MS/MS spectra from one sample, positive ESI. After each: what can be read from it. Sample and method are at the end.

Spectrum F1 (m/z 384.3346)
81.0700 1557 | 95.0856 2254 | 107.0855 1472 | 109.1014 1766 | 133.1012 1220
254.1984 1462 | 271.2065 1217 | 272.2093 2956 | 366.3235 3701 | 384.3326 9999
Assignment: Losses from the precursor: H2O to 366.3235. Composition C27H43O+; not identified further. What was isolated is the M+1 isotope of that ion. It comes off at 487 s.

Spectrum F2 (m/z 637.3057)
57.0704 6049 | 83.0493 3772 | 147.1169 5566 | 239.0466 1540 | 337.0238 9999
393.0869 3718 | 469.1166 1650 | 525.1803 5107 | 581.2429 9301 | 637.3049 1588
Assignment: Losses from the precursor: C4H8 to 581.2429. Assigned ions: 581.2429 C29H43O8P2+, 337.0238 C11H15O8P2+. Best ion formula, uncertain: C33H51O8P2+. It comes off at 488 s.
Ranked candidates for C33H50O8P2 [M+H]+: CC(C)(C)c1ccc(OP2(=O)OCC3(CO2)COP(=O)(Oc2ccc(C(C)(C)C)cc2C(C)(C)C)OC3)c(C(C)(C)C)c1 0.49 | other 0.51

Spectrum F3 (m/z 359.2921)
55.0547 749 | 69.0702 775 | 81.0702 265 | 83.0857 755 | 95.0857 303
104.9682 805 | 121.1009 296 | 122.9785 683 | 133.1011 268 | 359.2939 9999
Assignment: Best ion formula, uncertain: C22H40NaO2+. This ion alone may not settle the call. It comes off at 488 s.

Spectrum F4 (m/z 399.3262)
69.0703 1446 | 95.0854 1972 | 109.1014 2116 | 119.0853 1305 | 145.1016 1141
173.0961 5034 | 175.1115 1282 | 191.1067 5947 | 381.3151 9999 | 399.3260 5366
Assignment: Losses from the precursor: H2O to 381.3151. Composition C27H43O2+; not identified further. A better scan would help confirm this. It comes off at 489 s.
Ranked candidates: 3beta,7beta-Dihydroxy-5beta-cholestan-26-oic acid, CC(CCCC(C)C1CCC2C3C(O)CC4CC(O)CCC4(C)C3CCC12C)C(=O)O as [M+H-2H2O]+ 0.17 | 3-hydroxy-5-cholestenoic acid, CC(CCCC(C)C1CCC2C3CC=C4CC(O)CCC4(C)C3CCC12C)C(=O)O as [M+H-H2O]+ 0.16 | other 0.67

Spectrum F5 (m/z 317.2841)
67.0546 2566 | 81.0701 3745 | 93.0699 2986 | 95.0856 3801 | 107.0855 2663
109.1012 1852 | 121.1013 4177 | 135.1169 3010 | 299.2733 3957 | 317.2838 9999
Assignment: Losses from the precursor: H2O to 299.2733. Main product ions: 299.2733 C22H35+, 95.0856 C7H11+, 93.0699 C7H9+, 81.0701 C6H9+. A weak lead: FA 22:3, C22H38O2, [M+H-H2O]+. It comes off at 490 s.

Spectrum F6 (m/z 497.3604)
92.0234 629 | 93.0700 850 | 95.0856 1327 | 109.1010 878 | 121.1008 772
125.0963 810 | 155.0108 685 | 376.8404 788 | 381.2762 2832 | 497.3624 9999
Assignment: Likely formula C30H50O4 ([M+Na]+, ion C30H50NaO4+). A better scan would help confirm this. It comes off at 490 s.

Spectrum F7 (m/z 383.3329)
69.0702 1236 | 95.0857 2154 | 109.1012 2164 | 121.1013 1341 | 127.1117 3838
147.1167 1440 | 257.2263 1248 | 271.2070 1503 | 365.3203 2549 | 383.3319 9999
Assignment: Small ions: 127.1117 C8H15O+, 109.1012 C8H13+, 95.0857 C7H11+. No confident formula. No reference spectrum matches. It comes off at 492 s.

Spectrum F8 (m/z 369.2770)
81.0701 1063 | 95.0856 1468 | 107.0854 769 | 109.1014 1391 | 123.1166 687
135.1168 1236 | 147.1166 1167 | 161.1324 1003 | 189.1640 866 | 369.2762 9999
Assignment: Small ions: 109.1014 C8H13+, 95.0856 C7H11+, 81.0701 C6H9+. No confident formula. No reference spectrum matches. It comes off at 492 s.

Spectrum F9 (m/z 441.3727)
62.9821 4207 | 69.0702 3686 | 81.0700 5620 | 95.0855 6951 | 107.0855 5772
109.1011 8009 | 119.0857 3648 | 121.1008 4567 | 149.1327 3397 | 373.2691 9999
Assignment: Peaks explained: 109.1011 C8H13+, 95.0855 C7H11+. Composition C30H49O2+; not identified further. It comes off at 494 s.
Ranked candidates for C30H48O2 [M+H]+: allobetulone, CC1(C)CCC23CCC4(C)C(CCC5C6(C)CCC(=O)C(C)(C)C6CCC54C)C2C1OC3 0.08 | Betulinaldehyde, C=C(C)C1CCC2(C=O)CCC3(C)C(CCC4C5(C)CCC(O)C(C)(C)C5CCC43C)C12 0.04 | CC1(C)CCC23CCC4(C)C(CCC5C6(C)C(=O)CCC(C)(C)C6CCC54C)C2C1OC3 0.04 | C=C(C=O)C1CCC2(C)CCC3(C)C(CCC4C5(C)CCC(O)C(C)(C)C5CCC43C)C12 0.03 | other 0.81

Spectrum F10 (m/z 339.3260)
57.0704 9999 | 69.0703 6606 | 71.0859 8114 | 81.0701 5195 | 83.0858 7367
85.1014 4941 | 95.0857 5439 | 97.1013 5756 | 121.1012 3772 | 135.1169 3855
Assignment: Fragment formulas: 83.0858 C6H11+, 71.0859 C5H11+, 57.0704 C4H9+. [M+H-H2O]+ of C22H44O3; a weak lead is 8-hydroxydocosanoic acid, CCCCCCCCCCCCCCC(O)CCCCCCC(=O)O or something close to it. It comes off at 498 s.

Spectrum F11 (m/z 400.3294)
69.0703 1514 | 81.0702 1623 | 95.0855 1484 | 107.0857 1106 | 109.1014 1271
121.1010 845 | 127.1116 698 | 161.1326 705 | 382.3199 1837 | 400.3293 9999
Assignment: Losses from the precursor: H2O to 382.3199. Composition C27H43O2+; not identified further. Class: Steroids and steroid derivatives. What was isolated is the M+1 isotope of that ion. It comes off at 500 s.

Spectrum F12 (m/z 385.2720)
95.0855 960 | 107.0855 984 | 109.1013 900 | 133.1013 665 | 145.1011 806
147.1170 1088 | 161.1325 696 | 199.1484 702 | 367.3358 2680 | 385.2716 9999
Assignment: Best ion formula, uncertain: C23H38NaO3+. This ion alone may not settle the call. It comes off at 505 s.

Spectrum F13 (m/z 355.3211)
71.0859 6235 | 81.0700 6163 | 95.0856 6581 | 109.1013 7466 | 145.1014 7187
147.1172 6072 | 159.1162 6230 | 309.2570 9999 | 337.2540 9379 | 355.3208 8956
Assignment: Composition C22H43O3+; not identified further. A better scan would help confirm this. It comes off at 506 s.

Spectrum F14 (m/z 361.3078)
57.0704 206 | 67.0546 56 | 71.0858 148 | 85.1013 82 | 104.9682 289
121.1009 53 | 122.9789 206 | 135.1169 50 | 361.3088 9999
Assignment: Composition C22H42NaO2+; not identified further. This ion alone may not settle the call. It comes off at 512 s.

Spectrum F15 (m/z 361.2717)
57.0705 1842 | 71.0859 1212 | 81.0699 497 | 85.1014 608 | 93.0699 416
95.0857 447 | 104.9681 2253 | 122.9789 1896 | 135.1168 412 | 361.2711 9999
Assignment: Small ions: 85.1014 C6H13+, 81.0699 C6H9+, 71.0859 C5H11+. No confident formula. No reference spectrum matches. It comes off at 512 s.

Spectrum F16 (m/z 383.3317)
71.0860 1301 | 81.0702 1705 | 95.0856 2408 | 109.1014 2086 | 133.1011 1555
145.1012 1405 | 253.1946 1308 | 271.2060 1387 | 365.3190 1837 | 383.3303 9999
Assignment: Assigned ions: 271.2060 C19H27O+, 253.1946 C19H25+, 109.1014 C8H13+, 95.0856 C7H11+, 81.0702 C6H9+, 71.0860 C5H11+. Best ion formula, uncertain: C27H43O+. Class: Steroids and steroid derivatives. It comes off at 515 s.

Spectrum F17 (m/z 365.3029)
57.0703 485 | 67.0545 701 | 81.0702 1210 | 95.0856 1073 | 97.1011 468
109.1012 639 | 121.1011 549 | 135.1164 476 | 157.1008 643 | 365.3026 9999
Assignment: Small ions: 95.0856 C7H11+, 81.0702 C6H9+, 67.0545 C5H7+. Tentative formulas, best first: C21H42NaO3+ (score 0.12, explains 85%). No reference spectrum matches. It comes off at 516 s.

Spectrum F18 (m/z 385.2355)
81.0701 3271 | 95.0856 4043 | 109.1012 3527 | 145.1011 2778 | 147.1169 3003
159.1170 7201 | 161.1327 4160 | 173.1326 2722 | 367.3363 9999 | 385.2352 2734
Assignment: Main product ions: 161.1327 C12H17+, 109.1012 C8H13+, 95.0856 C7H11+. Best ion formula, uncertain: C22H34NaO4+. It comes off at 518 s.

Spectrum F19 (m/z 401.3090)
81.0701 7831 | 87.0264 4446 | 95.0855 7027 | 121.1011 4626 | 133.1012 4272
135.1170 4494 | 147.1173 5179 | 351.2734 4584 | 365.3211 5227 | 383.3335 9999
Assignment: Small ions: 95.0855 C7H11+, 81.0701 C6H9+. No confident formula. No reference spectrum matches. It comes off at 519 s.

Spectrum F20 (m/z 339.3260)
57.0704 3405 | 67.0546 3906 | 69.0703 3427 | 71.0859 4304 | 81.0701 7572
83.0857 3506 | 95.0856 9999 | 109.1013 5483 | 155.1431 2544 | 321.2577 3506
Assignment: Fragment formulas: 109.1013 C8H13+, 95.0856 C7H11+, 81.0701 C6H9+, 71.0859 C5H11+. [M+H-H2O]+ of C22H44O3; a weak lead is 8-hydroxydocosanoic acid, CCCCCCCCCCCCCCC(O)CCCCCCC(=O)O or something close to it. Class: Fatty Acyls. It comes off at 521 s.

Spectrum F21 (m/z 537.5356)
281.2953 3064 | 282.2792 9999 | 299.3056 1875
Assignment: Assigned ions: 299.3056 C18H39N2O+, 282.2792 C18H36NO+, 281.2953 C18H37N2+. Likely N-[2-(hexadecanoylamino)ethyl]hexadecanamide, CCCCCCCCCCCCCCCC(=O)NCCNC(=O)CCCCCCCCCCCCCCC or a close isomer (C34H68N2O2, [M+H]+). It comes off at 524 s.
Ranked candidates for C34H68N2O2 [M+H]+: N-[2-(hexadecanoylamino)ethyl]hexadecanamide, CCCCCCCCCCCCCCCC(=O)NCCNC(=O)CCCCCCCCCCCCCCC 0.73 | 2-hexyl-N-[2-(2-hexyldecanoylamino)ethyl]decanamide, CCCCCCCCC(CCCCCC)C(=O)NCCNC(=O)C(CCCCCC)CCCCCCCC 0.04 | other 0.23

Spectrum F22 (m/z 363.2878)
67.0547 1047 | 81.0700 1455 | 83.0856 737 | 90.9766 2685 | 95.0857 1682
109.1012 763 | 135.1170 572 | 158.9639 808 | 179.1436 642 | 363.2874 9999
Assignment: Best ion formula, uncertain: C21H40NaO3+. This ion alone may not settle the call. It comes off at 525 s.

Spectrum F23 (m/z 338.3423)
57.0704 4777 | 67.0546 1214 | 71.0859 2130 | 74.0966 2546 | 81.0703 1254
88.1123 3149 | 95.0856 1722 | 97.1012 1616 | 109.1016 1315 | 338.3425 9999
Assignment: Peaks explained: 88.1123 C5H14N+, 74.0966 C4H12N+, 57.0704 C4H9+. Best ion formula, uncertain: C22H44NO+. It comes off at 526 s.
Ranked candidates for C22H43NO [M+H]+: N-pentylheptadec-9-enamide, CCCCCCCC=CCCCCCCCC(=O)NCCCCC 0.18 | amylamine-C17:1, CCCCCCC=CCCCCCCCCC(=O)NCCCCC 0.03 | other 0.79

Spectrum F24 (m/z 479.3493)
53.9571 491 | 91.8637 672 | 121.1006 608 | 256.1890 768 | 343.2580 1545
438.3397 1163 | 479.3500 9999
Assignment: Best ion formula, uncertain: C30H48NaO3+. A better scan would help confirm this. It comes off at 532 s.

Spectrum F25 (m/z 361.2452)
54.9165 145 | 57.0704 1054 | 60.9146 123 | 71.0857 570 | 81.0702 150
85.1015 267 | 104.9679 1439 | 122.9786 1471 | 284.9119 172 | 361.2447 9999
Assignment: Small ions: 85.1015 C6H13+, 71.0857 C5H11+, 57.0704 C4H9+. No confident formula. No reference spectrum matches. It comes off at 533 s.

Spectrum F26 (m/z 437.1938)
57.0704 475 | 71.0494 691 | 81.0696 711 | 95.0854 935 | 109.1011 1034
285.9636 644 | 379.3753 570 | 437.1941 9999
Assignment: Main product ions: 109.1011 C8H13+, 95.0854 C7H11+, 81.0696 C6H9+, 71.0494 C4H7O+. Best ion formula, uncertain: C24H30NaO6+. It comes off at 538 s.

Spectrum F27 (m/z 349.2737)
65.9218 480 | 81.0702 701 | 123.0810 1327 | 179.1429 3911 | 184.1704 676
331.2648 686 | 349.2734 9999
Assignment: Fragment formulas: 179.1429 C12H19O+, 123.0810 C8H11O+, 81.0702 C6H9+. Best ion formula, uncertain: C22H37O3+. It comes off at 546 s.
Ranked candidates for C22H36O3 [M+H]+: 12,15-Epoxy-13,14-dimethyleicosa-10,12,14-trienoic acid, CCCCCc1oc(C=CCCCCCCCCC(=O)O)c(C)c1C 0.39 | C=CCC1(C(C)C)CCC(C)(C(O)CC(=O)C(C)=CCCC(=C)C)O1 0.03 | other 0.58

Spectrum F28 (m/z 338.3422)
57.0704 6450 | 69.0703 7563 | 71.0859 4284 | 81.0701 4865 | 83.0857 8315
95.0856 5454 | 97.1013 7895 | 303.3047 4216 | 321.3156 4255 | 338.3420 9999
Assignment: Losses from the precursor: NH3 to 321.3156, H2O + NH3 to 303.3047. Assigned ions: 97.1013 C7H13+, 95.0856 C7H11+, 83.0857 C6H11+, 81.0701 C6H9+, 69.0703 C5H9+, 57.0704 C4H9+. Likely formula C22H43NO ([M+H]+, ion C22H44NO+). Class: Fatty Acyls. It comes off at 548 s.

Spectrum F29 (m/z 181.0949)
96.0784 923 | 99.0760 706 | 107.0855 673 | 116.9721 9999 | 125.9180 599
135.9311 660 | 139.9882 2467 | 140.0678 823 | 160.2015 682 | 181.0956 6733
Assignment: Peaks explained: 140.0678 C5H11NNaO2+, 96.0784 C4H11NNa+. Best ion formula, uncertain: C7H14N2NaO2+. Much of the strong signal is not assigned to this ion. It comes off at 551 s.

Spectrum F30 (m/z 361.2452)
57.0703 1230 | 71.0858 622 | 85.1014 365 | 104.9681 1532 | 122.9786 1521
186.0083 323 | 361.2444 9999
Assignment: Small ions: 85.1014 C6H13+, 71.0858 C5H11+, 57.0703 C4H9+. No confident formula. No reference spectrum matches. It comes off at 556 s.

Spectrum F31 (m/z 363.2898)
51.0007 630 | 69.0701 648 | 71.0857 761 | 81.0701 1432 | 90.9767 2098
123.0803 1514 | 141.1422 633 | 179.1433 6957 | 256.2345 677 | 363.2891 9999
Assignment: Small ions: 123.0803 C8H11O+, 81.0701 C6H9+, 71.0857 C5H11+. No confident formula. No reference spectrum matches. It comes off at 558 s.

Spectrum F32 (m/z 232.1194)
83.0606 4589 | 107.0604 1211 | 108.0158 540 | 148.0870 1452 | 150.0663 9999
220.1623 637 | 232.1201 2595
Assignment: Best ion formula, uncertain: C11H14N5O+. The call may need more than this one scan. It comes off at 560 s.

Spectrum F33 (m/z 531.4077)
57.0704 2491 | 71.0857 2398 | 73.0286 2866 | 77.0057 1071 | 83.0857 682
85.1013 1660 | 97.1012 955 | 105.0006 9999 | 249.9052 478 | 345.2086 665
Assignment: Peaks explained: 105.0006 C3H5O2S+, 85.1013 C6H13+, 77.0057 C2H5OS+, 73.0286 C3H5O2+, 71.0857 C5H11+, 57.0704 C4H9+. Likely CCCCCCCCCCCCOC(=O)CCSCCC(=O)OCCCCCCC(O)CCCCC or a close isomer (C30H58O5S, [M+H]+). It comes off at 587 s.
Ranked candidates for C30H58O5S [M+H]+: Didodecyl 3,3'-sulphinylbispropionate, CCCCCCCCCCCCOC(=O)CC[S+]([O-])CCC(=O)OCCCCCCCCCCCC 0.30 | CCCCCCCCCCCCOC(=O)CCSCCC(=O)OCCCCCCC(O)CCCCC 0.05 | CCCCCCCCCCCCOC(=O)CCSCC(O)C(=O)OCCCCCCCCCCCC 0.04 | CC(C)CCCCCCCCCOC(=O)CC[S+]([O-])CCC(=O)OCCCCCCCCCC(C)C (in silico) 0.03 | CCCCCCCCCCCCOC(=O)CCSCCC(=O)OCCCCCCCCCCCCO (in silico) 0.03 | other 0.55

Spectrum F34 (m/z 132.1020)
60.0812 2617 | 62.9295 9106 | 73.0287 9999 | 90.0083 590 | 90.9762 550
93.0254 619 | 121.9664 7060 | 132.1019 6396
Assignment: Losses from the precursor: C3H9N to 73.0287. Fragment formulas: 73.0287 C3H5O2+, 60.0812 C3H10N+. Likely formula C6H14NO2 ([M]+, ion C6H14NO2+). It comes off at 607 s.

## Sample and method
Source given for the study: environmental samples
Acquired on: Q Exactive
Preparation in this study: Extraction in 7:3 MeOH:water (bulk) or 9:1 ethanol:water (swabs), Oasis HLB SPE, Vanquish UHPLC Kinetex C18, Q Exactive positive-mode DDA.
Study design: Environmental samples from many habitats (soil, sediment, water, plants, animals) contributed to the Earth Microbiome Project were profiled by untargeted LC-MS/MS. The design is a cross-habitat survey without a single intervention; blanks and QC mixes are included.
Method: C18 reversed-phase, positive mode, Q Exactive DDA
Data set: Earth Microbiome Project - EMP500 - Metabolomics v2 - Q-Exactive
